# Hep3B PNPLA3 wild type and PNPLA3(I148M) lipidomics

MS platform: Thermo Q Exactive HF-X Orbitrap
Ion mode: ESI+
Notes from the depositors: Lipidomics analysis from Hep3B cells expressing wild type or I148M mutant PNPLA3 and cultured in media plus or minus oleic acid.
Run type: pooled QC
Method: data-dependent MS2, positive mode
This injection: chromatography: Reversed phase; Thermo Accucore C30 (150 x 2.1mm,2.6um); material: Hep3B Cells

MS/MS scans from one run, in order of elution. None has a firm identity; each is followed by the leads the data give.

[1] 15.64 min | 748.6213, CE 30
65.977 (6), 66.981 (7), 184.073 (100, C5H15NO4P+), 200.791 (6), 219.908 (7), 293.292 (6), 302.798 (7), 384.324 (9), 385.328 (21), 386.331 (15), 402.355 (12), 420.109 (9), 500.005 (7), 504.604 (8), 520.967 (6)
ID: A weak lead: PC O-34:0, C42H86NO7P, [M+H]+. A better scan would help confirm this. Confidence 0.69. The spectrum may be mixed.

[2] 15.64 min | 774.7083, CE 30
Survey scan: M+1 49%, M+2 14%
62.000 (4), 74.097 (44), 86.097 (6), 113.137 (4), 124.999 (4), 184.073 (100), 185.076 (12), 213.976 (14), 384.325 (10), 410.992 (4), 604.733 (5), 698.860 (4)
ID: No annotation.

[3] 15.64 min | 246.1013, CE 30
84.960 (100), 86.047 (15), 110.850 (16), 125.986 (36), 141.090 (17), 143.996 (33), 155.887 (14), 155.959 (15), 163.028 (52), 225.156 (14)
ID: Probably not a sample metabolite as such: calcium adduct ion, CaC9H20NO4+. Confidence 0.51. The spectrum may be mixed.

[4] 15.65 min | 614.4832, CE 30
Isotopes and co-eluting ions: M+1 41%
50.930 (21), 67.975 (22), 89.060 (100, C4H9O2+), 133.086 (93, C6H13O3+), 256.878 (25), 261.730 (23), 302.797 (82)
ID: Best ion formula, uncertain: C31H68NO10+. Confidence 0.69.
Possible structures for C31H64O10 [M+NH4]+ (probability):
- CCCCCCCCCCCCCOCCOCCOCCOCCOCCOCCOCCOCCOCCO (0.16)
- not listed (0.84)

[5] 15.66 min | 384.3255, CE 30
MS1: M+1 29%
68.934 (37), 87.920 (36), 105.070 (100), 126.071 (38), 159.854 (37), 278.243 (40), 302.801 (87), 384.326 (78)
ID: Best ion formula, uncertain: C26H42NO+. Much of the strong signal is not assigned to this ion.

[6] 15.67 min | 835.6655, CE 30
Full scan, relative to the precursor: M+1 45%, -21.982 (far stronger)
86.097 (24, C5H12N+), 146.981 (25, C2H5NaO4P+), 184.073 (16), 245.075 (8), 302.788 (33), 338.925 (9), 356.679 (10), 370.782 (9), 390.375 (8), 481.808 (8), 616.245 (9), 652.598 (100), 701.314 (11), 776.591 (10)
ID: C47H93N2NaO6P+; most likely C47H93N2O6P as [M+Na]+. No structure assigned. Class: Sphingolipids. Confidence 0.89.

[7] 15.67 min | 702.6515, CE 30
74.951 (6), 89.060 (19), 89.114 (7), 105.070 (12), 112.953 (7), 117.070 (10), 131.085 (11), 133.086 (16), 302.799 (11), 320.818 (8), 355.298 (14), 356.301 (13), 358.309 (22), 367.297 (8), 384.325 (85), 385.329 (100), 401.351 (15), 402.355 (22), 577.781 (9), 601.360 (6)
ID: Unknown. The spectrum may be mixed.

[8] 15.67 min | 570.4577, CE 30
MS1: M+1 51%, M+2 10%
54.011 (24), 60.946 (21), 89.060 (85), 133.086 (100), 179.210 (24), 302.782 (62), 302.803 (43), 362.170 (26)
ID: No annotation.

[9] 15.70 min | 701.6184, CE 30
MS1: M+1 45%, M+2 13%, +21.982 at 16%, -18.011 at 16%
105.070 (7, C8H9+), 117.070 (4, C9H9+), 131.085 (8, C10H11+), 302.801 (5), 355.299 (14), 367.298 (5), 384.325 (100), 401.351 (22)
ID: Best ion formula, uncertain: C44H81N2O4+. Confidence 0.67.
Possible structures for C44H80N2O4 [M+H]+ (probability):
- CCCCCCC(O)CCCCCCCCCCC(=O)NCc1cccc(CNC(=O)CCCCCCCCCCC(O)CCCCCC)c1 (0.50)
- not listed (0.50)

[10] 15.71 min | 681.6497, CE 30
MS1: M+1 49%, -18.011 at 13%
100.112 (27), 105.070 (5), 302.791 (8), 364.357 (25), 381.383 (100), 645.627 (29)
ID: Ion formula C42H85N2O4+; adduct and structure open.

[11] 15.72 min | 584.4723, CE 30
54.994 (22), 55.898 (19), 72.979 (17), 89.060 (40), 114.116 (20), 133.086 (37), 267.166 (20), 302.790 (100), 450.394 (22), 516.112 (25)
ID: Best ion formula, uncertain: C30H66NO9+. Much of the strong signal is not assigned to this ion.

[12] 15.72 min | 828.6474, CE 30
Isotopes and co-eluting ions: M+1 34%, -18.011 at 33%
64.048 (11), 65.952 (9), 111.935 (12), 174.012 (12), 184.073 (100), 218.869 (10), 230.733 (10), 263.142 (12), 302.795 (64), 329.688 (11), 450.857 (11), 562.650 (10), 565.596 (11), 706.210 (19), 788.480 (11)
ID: Best ion formula, uncertain: C47H91NO8P+. A better scan would help confirm this. Much of the strong signal is not assigned to this ion.

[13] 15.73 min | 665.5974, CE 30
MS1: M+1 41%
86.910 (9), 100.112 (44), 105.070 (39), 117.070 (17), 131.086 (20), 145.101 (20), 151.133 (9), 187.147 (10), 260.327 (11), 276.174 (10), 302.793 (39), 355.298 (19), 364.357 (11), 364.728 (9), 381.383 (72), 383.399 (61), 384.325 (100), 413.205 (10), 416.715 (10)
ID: No confident match or formula.

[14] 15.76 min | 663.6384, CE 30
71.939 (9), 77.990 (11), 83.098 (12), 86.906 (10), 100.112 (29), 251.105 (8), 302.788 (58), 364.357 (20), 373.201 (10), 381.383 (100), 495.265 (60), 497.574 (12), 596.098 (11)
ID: Ion formula C42H83N2O3+; adduct and structure open. This ion alone may not settle the call. The spectrum may be mixed.

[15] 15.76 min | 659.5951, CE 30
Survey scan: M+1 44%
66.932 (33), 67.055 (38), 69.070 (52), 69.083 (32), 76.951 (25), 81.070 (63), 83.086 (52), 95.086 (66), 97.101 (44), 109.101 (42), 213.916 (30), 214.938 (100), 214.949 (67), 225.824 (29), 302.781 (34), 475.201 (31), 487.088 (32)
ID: Ion formula C43H79O4+; adduct and structure open. A better scan would help confirm this. Much of the strong signal is not assigned to this ion.

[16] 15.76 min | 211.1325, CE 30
67.926 (9), 91.055 (13, C7H7+), 105.004 (11), 105.034 (47, C7H5O+), 117.005 (10), 119.086 (12, C9H11+ loss of C3H8O3), 123.080 (38, C8H11O+ loss of C4H8O2), 128.019 (27), 147.050 (20), 149.060 (100, C9H9O2+ loss of C3H10O), 151.075 (40, C9H11O2+ loss of C3H8O), 151.111 (15, C10H15O+ loss of C2H4O2), 153.091 (21, C9H13O2+ loss of C3H6O), 165.061 (13), 170.153 (13), 184.839 (11), 193.122 (17, C12H17O2+ loss of H2O), 211.132 (66, precursor)
ID: C12H19O3+; most likely C12H18O3 as [M+H]+. No structure assigned. Confidence 0.72.
